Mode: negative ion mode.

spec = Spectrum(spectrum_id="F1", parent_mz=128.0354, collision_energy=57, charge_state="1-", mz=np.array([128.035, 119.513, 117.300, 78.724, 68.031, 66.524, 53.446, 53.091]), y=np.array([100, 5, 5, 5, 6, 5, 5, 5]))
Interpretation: Tentative composition C5H6NO3-. This scan alone may not settle the call. RT 255 s.

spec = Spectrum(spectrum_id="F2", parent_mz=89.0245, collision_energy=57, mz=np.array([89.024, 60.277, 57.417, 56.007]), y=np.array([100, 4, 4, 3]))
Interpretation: The ion is C3H5O3-. This scan alone may not settle the call. RT 264 s.

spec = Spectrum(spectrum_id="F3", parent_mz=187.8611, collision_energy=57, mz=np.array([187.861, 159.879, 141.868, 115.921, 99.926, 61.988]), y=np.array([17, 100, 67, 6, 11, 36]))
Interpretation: Likely inorganic or metal-containing ion. Confidence 0.80. RT 263 s.

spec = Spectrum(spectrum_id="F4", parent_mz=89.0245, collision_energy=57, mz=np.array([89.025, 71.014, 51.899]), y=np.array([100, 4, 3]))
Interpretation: Ion C3H5O3-, likely [M-H]- of C3H6O3; structure open. This scan alone may not settle the call. Confidence 0.82. RT 260 s.
Chance of each structure for C3H6O3 [M-H]-: 0.14 Dihydroxyacetone, O=C(CO)CO; 0.08 Lactic acid, CC(O)C(=O)O; 0.78 not listed
Fragment ions: 71.014 = C3H3O2- (H2O lost); 89.025 = C3H5O3- precursor

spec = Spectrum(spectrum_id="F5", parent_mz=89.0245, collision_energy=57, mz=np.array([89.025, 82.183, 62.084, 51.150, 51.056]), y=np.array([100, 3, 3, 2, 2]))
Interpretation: The ion is C3H5O3-. This scan alone may not settle the call. RT 255 s.

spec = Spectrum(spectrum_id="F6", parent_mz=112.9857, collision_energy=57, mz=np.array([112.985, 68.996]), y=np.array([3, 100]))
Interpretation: [M-H]- of C2HF3O2, probably Trifluoroacetic acid, O=C(O)C(F)(F)F. This scan alone may not settle the call. Confidence 0.76. RT 257 s.
Chance of each structure for C2HF3O2 [M-H]-: 0.76 Trifluoroacetic acid, O=C(O)C(F)(F)F; 0.24 not listed
Fragment ions: 68.996 = CF3- (CO2 lost); 112.985 = C2F3O2- precursor

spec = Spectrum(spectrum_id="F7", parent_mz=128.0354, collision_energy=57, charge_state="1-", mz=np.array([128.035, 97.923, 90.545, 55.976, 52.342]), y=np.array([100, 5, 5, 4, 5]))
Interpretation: The ion is C5H6NO3-. This scan alone may not settle the call. RT 265 s.

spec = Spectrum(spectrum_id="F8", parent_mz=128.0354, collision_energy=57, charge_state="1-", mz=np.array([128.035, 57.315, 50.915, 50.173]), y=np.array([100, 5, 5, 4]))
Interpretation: The ion is C5H6NO3-. This scan alone may not settle the call. RT 260 s.

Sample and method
Study organism: Eggerthella lenta
Mass spectrometer: Thermo Q Exactive HF hybrid Orbitrap
This injection: time: 44; strain: c; material: Bacterial culture supernatant; arg group: R; time point: TP3
Project: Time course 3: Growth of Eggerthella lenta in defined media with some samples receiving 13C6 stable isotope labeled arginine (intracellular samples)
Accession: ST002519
